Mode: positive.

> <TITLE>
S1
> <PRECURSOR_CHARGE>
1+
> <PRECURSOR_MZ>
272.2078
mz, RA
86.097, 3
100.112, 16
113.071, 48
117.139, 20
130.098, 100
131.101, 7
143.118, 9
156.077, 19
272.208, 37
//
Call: Tentative composition C12H26N5O2+. Estimated probability 0.65. RT 60 s.
Fragment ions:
- 100.112 C6H14N+
- 113.071 C5H9N2O+
- 117.139 C6H17N2+
- 130.098 C5H12N3O+
- 143.118 C7H15N2O+
- 156.077 C6H10N3O2+
- 272.208 precursor

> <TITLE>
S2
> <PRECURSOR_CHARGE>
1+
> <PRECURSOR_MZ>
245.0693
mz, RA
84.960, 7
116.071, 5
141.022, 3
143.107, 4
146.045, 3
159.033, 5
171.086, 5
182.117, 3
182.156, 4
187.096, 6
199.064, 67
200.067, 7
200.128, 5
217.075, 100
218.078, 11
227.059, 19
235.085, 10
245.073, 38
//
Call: Reads as metal adduct ion. Estimated probability 0.85. RT 60 s.

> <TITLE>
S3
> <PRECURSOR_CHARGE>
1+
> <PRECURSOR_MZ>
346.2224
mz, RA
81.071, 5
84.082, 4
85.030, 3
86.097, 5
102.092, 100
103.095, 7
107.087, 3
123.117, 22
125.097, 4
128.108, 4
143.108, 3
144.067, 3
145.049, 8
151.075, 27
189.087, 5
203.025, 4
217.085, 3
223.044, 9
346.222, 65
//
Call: C17H32NO6+; most likely C17H31NO6 as [M+H]+. No structure assigned. This scan alone may not settle the call. Estimated probability 0.92. RT 61 s.
Structure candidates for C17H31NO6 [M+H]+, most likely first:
- CC1(C)CC(OC(=O)CCC(=O)OCCO)CC(C)(C)N1CCO (in silico), p=14%
- CC1(C)CC(OCCOC(=O)CCC(=O)O)CC(C)(C)N1CCO (in silico), p=5%
- other, p=81%
Fragment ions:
- 81.071 C6H9+
- 86.097 C5H12N+
- 102.092 C5H12NO+
- 123.117 C9H15+
- 145.049 C6H9O4+
- 151.075 C9H11O2+
- 346.222 precursor

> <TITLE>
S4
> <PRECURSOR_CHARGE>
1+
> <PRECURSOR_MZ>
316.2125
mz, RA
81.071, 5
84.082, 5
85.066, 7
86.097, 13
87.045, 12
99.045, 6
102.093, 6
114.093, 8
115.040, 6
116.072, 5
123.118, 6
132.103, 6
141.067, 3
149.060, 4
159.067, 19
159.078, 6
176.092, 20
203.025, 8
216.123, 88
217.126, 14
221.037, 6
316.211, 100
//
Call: Tentative composition C16H30NO5+. This scan alone may not settle the call. Estimated probability 0.64. RT 61 s.
Fragment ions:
- 81.071 C6H9+
- 86.097 C5H12N+
- 87.045 C4H7O2+
- 99.045 C5H7O2+
- 132.103 C6H14NO2+
- 149.060 C9H9O2+
- 176.092 C7H14NO4+
- 216.123 C10H18NO4+
- 316.211 precursor

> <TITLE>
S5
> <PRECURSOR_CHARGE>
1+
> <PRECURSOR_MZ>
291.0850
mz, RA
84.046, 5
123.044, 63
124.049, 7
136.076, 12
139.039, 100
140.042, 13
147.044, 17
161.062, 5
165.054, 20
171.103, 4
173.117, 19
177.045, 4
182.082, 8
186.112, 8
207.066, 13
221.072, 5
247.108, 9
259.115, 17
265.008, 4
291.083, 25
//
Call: By mass alone: 139.039 C7H7O3+, 136.076 C8H10NO+, 123.044 C7H7O2+. No formula scored well. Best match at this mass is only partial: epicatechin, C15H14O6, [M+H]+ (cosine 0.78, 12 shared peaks). RT 63 s.

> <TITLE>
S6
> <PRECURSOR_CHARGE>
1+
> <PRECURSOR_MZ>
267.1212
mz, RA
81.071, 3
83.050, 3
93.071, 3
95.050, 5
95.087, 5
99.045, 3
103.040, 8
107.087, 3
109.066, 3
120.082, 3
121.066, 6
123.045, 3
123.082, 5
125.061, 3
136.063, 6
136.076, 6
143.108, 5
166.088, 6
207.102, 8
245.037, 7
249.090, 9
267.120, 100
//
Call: By mass alone: 136.076 C8H10NO+. Possible markers: 136.076 (tyrosine immonium). No formula scored well. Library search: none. RT 63 s.

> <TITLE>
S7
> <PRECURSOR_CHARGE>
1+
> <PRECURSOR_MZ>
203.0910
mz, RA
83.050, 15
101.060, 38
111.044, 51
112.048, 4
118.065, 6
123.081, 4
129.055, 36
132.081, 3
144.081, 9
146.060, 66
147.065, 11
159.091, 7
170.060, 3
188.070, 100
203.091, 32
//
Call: Tentative composition C9H15O5+. RT 64 s.

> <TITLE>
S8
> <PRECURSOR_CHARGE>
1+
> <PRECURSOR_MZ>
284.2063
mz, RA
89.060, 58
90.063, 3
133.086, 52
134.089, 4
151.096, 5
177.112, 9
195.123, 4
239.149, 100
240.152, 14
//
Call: [M+NH4]+ of C12H26O6; best candidate, uncertain: 3,6,9,12,15-Pentaoxaheptadecan-1-ol, CCOCCOCCOCCOCCOCCO. Class: Organooxygen compounds. Estimated probability 0.55. RT 64 s.
Structure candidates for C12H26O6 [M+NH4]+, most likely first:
- 3,6,9,12,15-Pentaoxaheptadecan-1-ol, CCOCCOCCOCCOCCOCCO, p=55%
- other, p=45%
Fragment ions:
- 89.060 C4H9O2+
- 151.096 C6H15O4+
- 195.123 C8H19O5+ loss of C4H11NO
- 239.149 C10H23O6+ loss of C2H7N

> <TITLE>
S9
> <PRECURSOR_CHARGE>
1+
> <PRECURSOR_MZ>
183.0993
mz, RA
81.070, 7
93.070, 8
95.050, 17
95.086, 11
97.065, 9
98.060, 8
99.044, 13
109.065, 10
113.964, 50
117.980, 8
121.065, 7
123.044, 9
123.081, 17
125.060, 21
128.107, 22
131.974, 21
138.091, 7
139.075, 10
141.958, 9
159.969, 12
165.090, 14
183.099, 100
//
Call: The ion is C6H11N6O+. RT 65 s.

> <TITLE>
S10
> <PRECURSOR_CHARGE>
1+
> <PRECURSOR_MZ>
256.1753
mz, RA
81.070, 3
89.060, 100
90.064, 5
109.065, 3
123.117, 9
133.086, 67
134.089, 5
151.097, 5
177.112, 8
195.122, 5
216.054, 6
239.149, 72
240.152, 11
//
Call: [M+NH4]+ of C10H22O6, probably pentaethylene glycol, OCCOCCOCCOCCOCCO. Class: Organooxygen compounds. Estimated probability 0.89. RT 65 s.
Structure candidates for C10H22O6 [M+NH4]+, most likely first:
- pentaethylene glycol, OCCOCCOCCOCCOCCO, p=89%
- other, p=11%
Fragment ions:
- 89.060 C4H9O2+ (piece *CCOCCO)
- 123.117 C9H15+
- 151.097 C6H15O4+ (piece *OCCOCCOCCO)
- 177.112 C8H17O4+ (piece *CCOCCOCCOCCO)
- 195.122 C8H19O5+ (piece *OCCOCCOCCOCCO)
- 239.149 C10H23O6+ loss of NH3

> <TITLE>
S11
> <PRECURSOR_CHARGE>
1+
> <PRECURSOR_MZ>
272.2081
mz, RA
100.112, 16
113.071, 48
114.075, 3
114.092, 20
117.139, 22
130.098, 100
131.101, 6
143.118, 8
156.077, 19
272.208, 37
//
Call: Tentative composition C12H26N5O2+. Estimated probability 0.65. RT 66 s.
Fragment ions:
- 100.112 C6H14N+
- 113.071 C5H9N2O+
- 114.092 C6H12NO+
- 117.139 C6H17N2+
- 130.098 C5H12N3O+
- 143.118 C7H15N2O+
- 156.077 C6H10N3O2+
- 272.208 precursor

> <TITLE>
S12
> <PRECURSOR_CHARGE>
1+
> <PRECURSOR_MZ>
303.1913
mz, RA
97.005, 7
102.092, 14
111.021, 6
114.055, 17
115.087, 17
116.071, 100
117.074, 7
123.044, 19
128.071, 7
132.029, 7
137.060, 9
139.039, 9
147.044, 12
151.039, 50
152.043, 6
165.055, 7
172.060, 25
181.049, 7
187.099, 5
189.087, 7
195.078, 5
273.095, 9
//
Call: C14H27N2O5+; most likely C14H26N2O5 as [M+H]+. No structure assigned. Class: Carboxylic acids and derivatives. This scan alone may not settle the call. Estimated probability 0.90. RT 66 s.
Structure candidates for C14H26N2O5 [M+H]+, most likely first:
- 9-[[(1S)-4-amino-1-carboxybutyl]amino]-9-oxononanoic acid, NCCCC(NC(=O)CCCCCCCC(=O)O)C(=O)O, p=26%
- other, p=74%
Fragment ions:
- 102.092 C5H12NO+
- 114.055 C5H8NO2+
- 115.087 C5H11N2O+
- 116.071 C5H10NO2+
- 123.044 C7H7O2+
- 128.071 C6H10NO2+
- 132.029 C4H6NO4+
- 137.060 C8H9O2+
- 139.039 C7H7O3+
- 147.044 C9H7O2+
- 151.039 C8H7O3+
- 165.055 C9H9O3+
- 172.060 C7H10NO4+
- 189.087 C7H13N2O4+

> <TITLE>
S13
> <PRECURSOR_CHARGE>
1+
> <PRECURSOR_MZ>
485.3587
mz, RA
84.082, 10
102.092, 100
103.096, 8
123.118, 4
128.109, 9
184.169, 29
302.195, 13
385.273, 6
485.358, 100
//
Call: C26H49N2O6+; most likely C26H48N2O6 as [M+H]+. No structure assigned. This scan alone may not settle the call. Estimated probability 0.90. RT 67 s.
Structure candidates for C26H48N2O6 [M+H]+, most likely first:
- CC1(C)CC(OC(=O)CCC(=O)OC2CC(C)(C)N(CCO)C(C)(C)C2)CC(C)(C)N1CCO, p=44%
- CCON1C(C)(C)CC(OC(=O)CCC(=O)OC2CC(C)(C)N(OCC)C(C)(C)C2)CC1(C)C, p=5%
- other, p=51%
Fragment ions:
- 102.092 C5H12NO+
- 184.169 C11H22NO+
- 385.273 C25H37O3+
- 485.358 precursor

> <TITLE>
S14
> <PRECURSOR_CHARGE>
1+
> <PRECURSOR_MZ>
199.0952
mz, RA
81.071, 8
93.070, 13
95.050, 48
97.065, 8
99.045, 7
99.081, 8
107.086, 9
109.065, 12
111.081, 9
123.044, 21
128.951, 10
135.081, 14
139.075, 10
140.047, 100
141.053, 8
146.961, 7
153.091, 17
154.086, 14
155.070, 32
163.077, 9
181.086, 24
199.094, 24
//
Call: Losses from the precursor: H2O to 181.086, CH2O2 to 153.091, C2H4O2 to 139.075, CH2O2 + H2O to 135.081. By mass alone: 155.070 C8H11O3+, 135.081 C9H11O+, 123.044 C7H7O2+, 111.081 C7H11O+, 109.065 C7H9O+, 107.086 C8H11+, 99.081 C6H11O+, 97.065 C6H9O+, 95.050 C6H7O+, 93.070 C7H9+. No formula scored well. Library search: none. RT 67 s.

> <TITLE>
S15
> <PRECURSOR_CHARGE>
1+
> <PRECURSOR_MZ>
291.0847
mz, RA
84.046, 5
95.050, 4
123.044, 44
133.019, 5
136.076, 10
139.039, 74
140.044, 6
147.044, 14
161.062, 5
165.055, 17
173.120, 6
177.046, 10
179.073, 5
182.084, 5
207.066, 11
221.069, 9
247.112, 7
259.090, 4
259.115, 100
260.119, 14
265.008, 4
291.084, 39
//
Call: [M+H]+ of C15H14O6, probably epicatechin, Oc1cc(O)c2c(c1)OC(c1ccc(O)c(O)c1)C(O)C2. Class: Flavonoids. Estimated probability 0.80. RT 69 s.
Structure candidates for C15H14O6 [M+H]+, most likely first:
- epicatechin, Oc1cc(O)c2c(c1)OC(c1ccc(O)c(O)c1)C(O)C2, p=80%
- Oc1cc(O)c(CC2OC2c2ccc(O)c(O)c2)c(O)c1, p=3%
- other, p=17%
Fragment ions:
- 95.050 C6H7O+
- 123.044 C7H7O2+
- 139.039 C7H7O3+
- 147.044 C9H7O2+
- 165.055 C9H9O3+
- 207.066 C11H11O4+ loss of C4H4O2
- 291.084 precursor

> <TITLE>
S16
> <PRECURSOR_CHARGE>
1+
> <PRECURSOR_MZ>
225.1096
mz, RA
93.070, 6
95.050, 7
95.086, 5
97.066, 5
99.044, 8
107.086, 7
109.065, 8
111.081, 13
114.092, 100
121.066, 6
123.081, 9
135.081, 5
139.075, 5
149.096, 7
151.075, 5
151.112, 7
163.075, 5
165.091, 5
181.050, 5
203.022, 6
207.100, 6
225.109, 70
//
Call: Tentative composition C10H18NaO4+. Much of the strong signal is not assigned to this ion. RT 70 s.

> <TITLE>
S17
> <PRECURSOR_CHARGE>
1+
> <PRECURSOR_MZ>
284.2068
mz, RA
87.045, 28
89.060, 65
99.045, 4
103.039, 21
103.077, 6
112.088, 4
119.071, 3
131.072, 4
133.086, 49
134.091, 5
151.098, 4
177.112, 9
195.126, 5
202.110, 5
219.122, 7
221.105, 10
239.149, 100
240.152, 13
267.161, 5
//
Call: [M+NH4]+ of C12H26O6; best candidate, uncertain: 3,6,9,12,15-Pentaoxaheptadecan-1-ol, CCOCCOCCOCCOCCOCCO. Estimated probability 0.52. RT 70 s.
Structure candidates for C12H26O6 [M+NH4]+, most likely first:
- 3,6,9,12,15-Pentaoxaheptadecan-1-ol, CCOCCOCCOCCOCCOCCO, p=52%
- other, p=48%
Fragment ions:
- 87.045 C4H7O2+
- 89.060 C4H9O2+
- 103.039 C4H7O3+
- 239.149 C10H23O6+ loss of C2H7N

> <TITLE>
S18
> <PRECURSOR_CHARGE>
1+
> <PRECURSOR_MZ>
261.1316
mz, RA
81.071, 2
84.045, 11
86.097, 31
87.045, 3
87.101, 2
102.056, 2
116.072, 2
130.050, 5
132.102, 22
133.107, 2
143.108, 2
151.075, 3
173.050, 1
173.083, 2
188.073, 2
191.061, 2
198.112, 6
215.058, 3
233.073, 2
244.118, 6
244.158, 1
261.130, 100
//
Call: By mass alone: 132.102 C6H14NO2+, 86.097 C5H12N+, 84.045 C4H6NO+. Possible markers: 86.097 (leucine or isoleucine immonium), 84.045 (glutamate or glutamine fragment). No formula scored well. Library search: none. RT 70 s.

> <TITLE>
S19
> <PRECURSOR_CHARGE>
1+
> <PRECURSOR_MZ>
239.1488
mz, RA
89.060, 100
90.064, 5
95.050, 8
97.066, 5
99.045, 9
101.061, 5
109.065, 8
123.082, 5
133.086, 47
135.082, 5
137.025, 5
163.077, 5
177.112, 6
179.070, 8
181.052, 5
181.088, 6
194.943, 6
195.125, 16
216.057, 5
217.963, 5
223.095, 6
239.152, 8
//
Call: Tentatively pentaethylene glycol, OCCOCCOCCOCCOCCO or a related isomer (C10H22O6, [M+H]+). This scan alone may not settle the call. Estimated probability 0.54. RT 71 s.
Structure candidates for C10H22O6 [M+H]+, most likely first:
- pentaethylene glycol, OCCOCCOCCOCCOCCO, p=38%
- other, p=62%
Fragment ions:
- 89.060 C4H9O2+
- 95.050 C6H7O+
- 99.045 C5H7O2+
- 109.065 C7H9O+
- 177.112 C8H17O4+ loss of C2H6O2

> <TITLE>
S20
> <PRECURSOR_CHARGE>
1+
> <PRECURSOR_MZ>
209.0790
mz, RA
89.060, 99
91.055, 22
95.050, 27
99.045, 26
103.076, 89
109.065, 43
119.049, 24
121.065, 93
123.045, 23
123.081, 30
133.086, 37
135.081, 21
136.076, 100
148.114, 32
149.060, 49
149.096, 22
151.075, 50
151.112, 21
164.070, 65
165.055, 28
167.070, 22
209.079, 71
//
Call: Tentative composition C9H14NaO4+. The call may need more than this one scan. Estimated probability 0.65. RT 71 s.
Fragment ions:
- 89.060 C4H9O2+
- 91.055 C7H7+
- 95.050 C6H7O+
- 99.045 C5H7O2+
- 103.076 C5H11O2+
- 109.065 C7H9O+
- 119.049 C8H7O+ loss of CH7NaO3
- 121.065 C8H9O+ loss of CH5NaO3
- 123.045 C7H7O2+ loss of C2H7NaO2
- 123.081 C8H11O+ loss of CH3NaO3
- 135.081 C9H11O+ loss of H3NaO3
- 149.060 C9H9O2+ loss of H5NaO2
- 151.075 C9H11O2+ loss of H3NaO2
- 167.070 C9H11O3+ loss of H3NaO
- 209.079 precursor

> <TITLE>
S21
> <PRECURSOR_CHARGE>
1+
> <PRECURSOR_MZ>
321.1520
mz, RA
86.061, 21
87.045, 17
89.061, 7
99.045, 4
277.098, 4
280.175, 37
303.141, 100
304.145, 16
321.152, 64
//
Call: Losses from the precursor: H2O to 303.141. By mass alone: 87.045 C4H7O2+, 86.061 C4H8NO+. No formula scored well. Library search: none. RT 71 s.

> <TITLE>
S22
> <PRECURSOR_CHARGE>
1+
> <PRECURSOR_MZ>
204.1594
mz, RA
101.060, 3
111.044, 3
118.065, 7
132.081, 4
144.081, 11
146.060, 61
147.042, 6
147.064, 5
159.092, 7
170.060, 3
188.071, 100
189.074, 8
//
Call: Tentative composition C10H22NO3+. The call may need more than this one scan. Much of the strong signal is not assigned to this ion. RT 71 s.

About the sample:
Instrument: Q Exactive
Study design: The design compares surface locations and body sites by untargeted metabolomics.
Run type: blank
Project: MS Human habitat Group 3
Accession: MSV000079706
